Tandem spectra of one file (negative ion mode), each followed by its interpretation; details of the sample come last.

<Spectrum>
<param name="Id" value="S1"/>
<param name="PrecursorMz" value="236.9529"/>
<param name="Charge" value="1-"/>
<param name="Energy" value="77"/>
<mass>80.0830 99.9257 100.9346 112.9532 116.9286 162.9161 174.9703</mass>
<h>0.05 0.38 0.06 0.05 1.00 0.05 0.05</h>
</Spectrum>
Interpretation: Reads as inorganic or metal-containing ion. This scan alone may not settle the call. RT 18.4 min.

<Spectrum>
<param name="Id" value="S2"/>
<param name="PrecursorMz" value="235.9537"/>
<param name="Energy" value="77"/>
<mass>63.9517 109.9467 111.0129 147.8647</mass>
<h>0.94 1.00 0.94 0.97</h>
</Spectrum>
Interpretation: Reads as inorganic or metal-containing ion. RT 18.4 min.

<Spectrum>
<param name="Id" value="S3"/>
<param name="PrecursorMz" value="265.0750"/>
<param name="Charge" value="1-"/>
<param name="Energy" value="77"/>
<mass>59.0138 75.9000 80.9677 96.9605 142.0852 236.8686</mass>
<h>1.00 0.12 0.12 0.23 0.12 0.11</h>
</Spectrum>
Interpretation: Ion formula probably C10H17O6S-. RT 18.4 min.
Fragment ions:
59.0138 C2H3O2-
96.9605 HO4S- (loss of C10H16O2)

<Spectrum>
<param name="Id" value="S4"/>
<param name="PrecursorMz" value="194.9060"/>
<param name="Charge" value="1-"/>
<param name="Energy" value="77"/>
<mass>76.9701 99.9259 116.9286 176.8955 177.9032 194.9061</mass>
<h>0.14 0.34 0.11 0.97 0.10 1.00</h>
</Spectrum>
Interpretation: Reads as inorganic or metal-containing ion. RT 18.4 min.

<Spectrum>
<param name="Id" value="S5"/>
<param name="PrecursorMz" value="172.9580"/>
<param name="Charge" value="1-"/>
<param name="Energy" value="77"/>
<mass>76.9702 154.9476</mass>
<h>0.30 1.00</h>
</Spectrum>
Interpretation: Ion formula probably C2H5O5S2-. This scan alone may not settle the call. RT 18.4 min.
Fragment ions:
76.9702 CHO2S- (loss of CH4O3S)
154.9476 C2H3O4S2- (loss of H2O)

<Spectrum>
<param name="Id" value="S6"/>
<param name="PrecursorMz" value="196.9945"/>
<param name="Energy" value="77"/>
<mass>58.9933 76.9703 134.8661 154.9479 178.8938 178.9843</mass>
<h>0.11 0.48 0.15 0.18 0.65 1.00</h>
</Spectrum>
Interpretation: Reads as inorganic or metal-containing ion. RT 18.3 min.

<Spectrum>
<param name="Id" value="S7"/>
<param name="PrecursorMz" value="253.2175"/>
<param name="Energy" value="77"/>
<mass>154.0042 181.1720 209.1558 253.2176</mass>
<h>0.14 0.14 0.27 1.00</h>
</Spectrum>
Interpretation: Likely formula C16H30O2 ([M-H]-, ion C16H29O2-). RT 18.4 min.

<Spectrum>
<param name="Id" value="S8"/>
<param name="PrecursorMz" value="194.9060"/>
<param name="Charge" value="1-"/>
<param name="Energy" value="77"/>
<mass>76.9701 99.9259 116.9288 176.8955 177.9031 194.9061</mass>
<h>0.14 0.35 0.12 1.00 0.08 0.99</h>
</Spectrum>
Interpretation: Reads as inorganic or metal-containing ion. RT 18.3 min.

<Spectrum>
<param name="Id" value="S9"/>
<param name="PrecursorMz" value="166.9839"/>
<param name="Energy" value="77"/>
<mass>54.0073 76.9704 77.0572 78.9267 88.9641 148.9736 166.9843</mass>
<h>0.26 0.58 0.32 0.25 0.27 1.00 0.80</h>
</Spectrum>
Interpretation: Reads as inorganic or metal-containing ion. RT 18.3 min.

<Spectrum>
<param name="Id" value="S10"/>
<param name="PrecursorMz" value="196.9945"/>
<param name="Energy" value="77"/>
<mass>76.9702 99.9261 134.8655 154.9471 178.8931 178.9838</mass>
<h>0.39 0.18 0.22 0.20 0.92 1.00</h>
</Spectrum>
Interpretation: Reads as inorganic or metal-containing ion. The spectrum may be mixed. RT 18.4 min.

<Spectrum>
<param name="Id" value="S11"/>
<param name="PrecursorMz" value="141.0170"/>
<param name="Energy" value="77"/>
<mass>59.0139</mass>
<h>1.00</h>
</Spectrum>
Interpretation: Ion formula probably C4H6NaO4-. This ion alone may not settle the call. RT 18.4 min.
Fragment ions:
59.0139 C2H3O2- (loss of C2H3NaO2)

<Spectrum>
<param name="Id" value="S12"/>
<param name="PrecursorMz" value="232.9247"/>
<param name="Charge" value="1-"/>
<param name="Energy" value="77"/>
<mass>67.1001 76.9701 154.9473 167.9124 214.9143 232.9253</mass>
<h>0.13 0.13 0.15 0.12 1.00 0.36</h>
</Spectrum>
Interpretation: Reads as inorganic or metal-containing ion. RT 18.4 min.

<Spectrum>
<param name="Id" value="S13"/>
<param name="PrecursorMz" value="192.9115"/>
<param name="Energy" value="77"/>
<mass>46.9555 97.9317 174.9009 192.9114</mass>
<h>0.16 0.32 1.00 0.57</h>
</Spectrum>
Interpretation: Reads as inorganic or metal-containing ion. RT 18.4 min.

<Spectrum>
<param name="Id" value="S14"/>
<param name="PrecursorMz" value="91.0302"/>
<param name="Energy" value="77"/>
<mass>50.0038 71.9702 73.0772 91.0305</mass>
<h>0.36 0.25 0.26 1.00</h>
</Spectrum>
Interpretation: Likely formula C5H4N2 ([M-H]-, ion C5H3N2-). RT 18.4 min.

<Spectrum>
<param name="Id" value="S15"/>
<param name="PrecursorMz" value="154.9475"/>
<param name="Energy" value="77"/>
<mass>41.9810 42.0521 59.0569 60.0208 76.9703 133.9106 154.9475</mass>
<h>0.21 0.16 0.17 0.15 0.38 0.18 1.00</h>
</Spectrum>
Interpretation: Ion formula probably C2H3O4S2-. This scan alone may not settle the call. The spectrum may be mixed. RT 18.4 min.

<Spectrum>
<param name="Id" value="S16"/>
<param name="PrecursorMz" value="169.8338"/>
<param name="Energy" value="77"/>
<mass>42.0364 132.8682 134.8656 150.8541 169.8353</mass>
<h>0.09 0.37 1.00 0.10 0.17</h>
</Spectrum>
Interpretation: Reads as inorganic or metal-containing ion. RT 18.4 min.

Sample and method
Sample origin: Escherichia coli
MS platform: Thermo Orbitrap Exploris 240
Preparation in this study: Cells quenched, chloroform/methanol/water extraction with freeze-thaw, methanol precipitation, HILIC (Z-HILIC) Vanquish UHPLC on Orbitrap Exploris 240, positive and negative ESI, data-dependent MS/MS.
Sample: strain: clinical isolate; dose: 4x MIC; material: bacterial cell pellet; time: 2 h
Dataset: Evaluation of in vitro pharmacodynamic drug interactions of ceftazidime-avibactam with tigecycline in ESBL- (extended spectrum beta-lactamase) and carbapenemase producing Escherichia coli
